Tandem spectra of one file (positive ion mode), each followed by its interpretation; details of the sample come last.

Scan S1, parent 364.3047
151.097 → 100 C6H15O4+ | 90.977 → 72 | 89.060 → 60 |
197.190 → 30 C13H25O+ | 158.966 → 28 | 92.116 → 17 |
364.303 → 15 C19H42NO5+ (precursor) | 226.954 → 15 | 109.102 → 10 C8H13+ |
95.087 → 8 C7H11+ | 133.087 → 7 | 81.071 → 7 C6H9+ |
83.087 → 6 C6H11+ | 92.121 → 6 | 97.103 → 6 C7H13+ |
71.050 → 5 C4H7O+ | 180.035 → 5 | 85.066 → 4 C5H9O+ |
57.035 → 4 | 53.995 → 3
Annotation: Ion C19H42NO5+, likely [M+NH4]+ of C19H38O5; structure open. RT = 697 s

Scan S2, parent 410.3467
195.123 → 100 C8H19O5+ | 89.060 → 81 | 133.086 → 25 |
151.098 → 13 C6H15O4+ | 196.129 → 6 | 107.072 → 6 C4H11O3+ |
69.071 → 3 | 283.179 → 3 | 97.103 → 3 |
408.701 → 3 | 197.956 → 3
Annotation: Ion C21H48NO6+, likely [M+NH4]+ of C21H44O6; structure open. RT = 694 s

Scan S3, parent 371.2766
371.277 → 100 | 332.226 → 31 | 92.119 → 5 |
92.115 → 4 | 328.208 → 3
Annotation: Ion formula probably C19H40NaO5+. Another ion of the same compound would help confirm this. RT = 689 s

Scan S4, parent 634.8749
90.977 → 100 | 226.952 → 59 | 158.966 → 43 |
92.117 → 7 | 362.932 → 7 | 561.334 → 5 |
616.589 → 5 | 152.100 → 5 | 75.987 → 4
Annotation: Reads as inorganic or metal-containing ion. RT = 689 s

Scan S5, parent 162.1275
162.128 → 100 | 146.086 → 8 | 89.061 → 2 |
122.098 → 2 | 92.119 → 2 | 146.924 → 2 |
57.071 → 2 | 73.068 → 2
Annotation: Ion formula probably C11H16N+. This scan alone may not settle the call. RT = 690 s

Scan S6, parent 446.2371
113.060 → 100 C6H9O2+ | 99.045 → 51 C5H7O2+ | 55.019 → 32 C3H3O+ |
114.064 → 4 | 100.048 → 4 | 174.940 → 3 |
106.952 → 3 | 226.163 → 3 | 107.005 → 3
Annotation: Ion formula probably C21H36NO9+. RT = 698 s.
Candidates for C21H32O9 [M+NH4]+, with the chance of each: Ebecryl 53, C=CC(=O)OCCCOCC(COCCCOC(=O)C=C)OCCCOC(=O)C=C, p=16%; C=CC(=O)OCC(C)OCC(COC(C)COC(=O)C=C)OC(C)COC(=O)C=C, p=12%; C=CC(=O)OC(C)COCC(COCC(C)OC(=O)C=C)OCC(C)OC(=O)C=C, p=9%; not listed, p=63%

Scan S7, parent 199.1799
74.097 → 100 C4H12N+ | 199.181 → 62 C11H23N2O+ (precursor) | 90.977 → 51 |
100.076 → 32 C5H10NO+ (loss of C6H13N) | 158.156 → 18 C9H20NO+ (loss of C2H3N) | 83.087 → 6 C6H11+ |
121.102 → 5 C9H13+ (loss of C2H10N2O) | 81.071 → 4 C6H9+ | 92.118 → 4 |
95.087 → 4 | 69.071 → 4 | 72.046 → 3 |
67.970 → 3
Annotation: Ion formula probably C11H23N2O+. RT = 697 s.
Candidates for C11H22N2O [M+H]+, with the chance of each: 3-cyclohexyl-1,1-diethylurea, CCN(CC)C(=O)NC1CCCCC1, p=49%; not listed, p=51%

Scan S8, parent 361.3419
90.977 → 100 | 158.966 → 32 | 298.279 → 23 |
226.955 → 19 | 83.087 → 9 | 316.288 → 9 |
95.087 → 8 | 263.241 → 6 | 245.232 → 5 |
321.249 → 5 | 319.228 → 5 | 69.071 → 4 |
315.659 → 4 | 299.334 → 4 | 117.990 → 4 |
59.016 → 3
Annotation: Small ions: 95.087 C7H11+, 83.087 C6H11+. No confident formula. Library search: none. RT = 687 s

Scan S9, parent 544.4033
89.060 → 100 C4H9O2+ | 133.086 → 41 C6H13O3+ | 71.086 → 29 C5H11+ |
57.071 → 26 C4H9+ | 527.378 → 15 C26H55O10+ (loss of NH3) | 177.115 → 13 |
327.206 → 10 | 90.064 → 8 | 69.071 → 4 C5H9+ |
328.210 → 4 | 134.090 → 4 | 73.066 → 4 |
117.092 → 4 | 87.045 → 3 | 92.117 → 3
Annotation: [M+NH4]+ of C26H54O10; best candidate, uncertain: CCCCCCCCOCCOCCOCCOCCOCCOCCOCCOCCOCCO. RT = 697 s.
Candidates for C26H54O10 [M+NH4]+, with the chance of each: CCCCCCCCOCCOCCOCCOCCOCCOCCOCCOCCOCCO, p=56%; CCCCC(CC)COCCOCCOCCOCCOCCOCCOCCOCCOCCO, p=7%; not listed, p=37%

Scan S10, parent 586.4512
89.060 → 100 C4H9O2+ | 133.086 → 44 C6H13O3+ | 371.227 → 36 C16H35O9+ |
177.115 → 21 | 372.236 → 11 | 92.118 → 8 |
486.947 → 6 | 190.772 → 6 | 443.733 → 5 |
127.130 → 5
Annotation: Ion formula probably C29H64NO10+. RT = 693 s

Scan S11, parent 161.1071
161.107 → 100 C10H13N2+ (precursor) | 146.086 → 9 | 72.046 → 3 |
72.082 → 2 C4H10N+ (loss of C6H3N) | 107.086 → 2 C8H11+ (loss of C2H2N2) | 104.027 → 2 |
57.071 → 2 C4H9+
Annotation: Ion formula probably C10H13N2+. RT = 688 s.
Candidates for C10H12N2 [M+H]+, with the chance of each: 8,8-dimethylpyrido[1,2-a]pyrazine, CC1(C)C=CN2C=CN=CC2=C1, p=9%; N,6-dimethyl-1H-indol-2-amine, CNc1cc2ccc(C)cc2[nH]1, p=5%; 2,5,6-Trimethylbenzimidazole, Cc1nc2cc(C)c(C)cc2[nH]1, p=3%; not listed, p=83%

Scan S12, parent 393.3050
197.204 → 100 | 89.060 → 87 | 393.308 → 81 C21H42N2NaO3+ (precursor) |
149.023 → 81 | 195.126 → 53 | 377.352 → 52 |
126.053 → 39 C4H9NNaO2+ | 183.177 → 34 | 198.188 → 27 C12H24NO+ |
290.249 → 25 | 151.098 → 25 | 335.309 → 25 C21H39N2O+ (loss of H3NaO2) |
133.087 → 22 | 57.071 → 22 C4H9+ | 268.265 → 20 C17H34NO+ |
81.071 → 12 C6H9+ | 71.087 → 11 C5H11+ | 69.071 → 8 C5H9+ |
97.103 → 7 C7H13+ | 95.087 → 7 C7H11+ | 150.028 → 7 |
83.087 → 7 C6H11+
Annotation: Ion formula probably C21H42N2NaO3+. RT = 694 s.
Candidates for C21H42N2O3 [M+Na]+, with the chance of each: Myristamidopropyl betaine, CCCCCCCCCCCCCC(=O)NCCC[N+](C)(C)CC(=O)[O-], p=18%; not listed, p=82%

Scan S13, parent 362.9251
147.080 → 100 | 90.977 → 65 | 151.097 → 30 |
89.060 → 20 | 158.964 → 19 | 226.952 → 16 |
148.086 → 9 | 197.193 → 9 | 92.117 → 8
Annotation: Reads as inorganic or metal-containing ion. This scan alone may not settle the call. RT = 698 s

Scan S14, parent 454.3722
89.060 → 100 C4H9O2+ | 239.149 → 88 C10H23O6+ | 133.086 → 52 C6H13O3+ |
169.037 → 15 | 240.157 → 13 | 195.126 → 13 |
177.114 → 6 C8H17O4+ | 151.098 → 6 C6H15O4+ | 413.271 → 5 |
90.064 → 5 | 97.102 → 5 C7H13+ | 69.071 → 4 C5H9+ |
83.087 → 4 | 95.087 → 4 | 71.087 → 4 |
111.118 → 4 | 107.071 → 3 | 171.018 → 3 |
134.091 → 3
Annotation: Tentatively CCCCCCCCCCCOCCOCCOCCOCCOCCOCCO or a related isomer (C23H48O7, [M+NH4]+). RT = 696 s

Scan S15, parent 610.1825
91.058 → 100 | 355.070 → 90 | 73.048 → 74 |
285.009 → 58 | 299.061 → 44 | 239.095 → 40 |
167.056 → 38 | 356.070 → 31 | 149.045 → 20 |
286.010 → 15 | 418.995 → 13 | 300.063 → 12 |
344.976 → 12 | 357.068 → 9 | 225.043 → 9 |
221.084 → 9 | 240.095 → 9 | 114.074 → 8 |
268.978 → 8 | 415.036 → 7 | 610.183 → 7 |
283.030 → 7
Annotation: Reads as siloxane background ion. RT = 697 s

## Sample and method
Organism listed for the study: Law enforcement seizures, Powder
Preparation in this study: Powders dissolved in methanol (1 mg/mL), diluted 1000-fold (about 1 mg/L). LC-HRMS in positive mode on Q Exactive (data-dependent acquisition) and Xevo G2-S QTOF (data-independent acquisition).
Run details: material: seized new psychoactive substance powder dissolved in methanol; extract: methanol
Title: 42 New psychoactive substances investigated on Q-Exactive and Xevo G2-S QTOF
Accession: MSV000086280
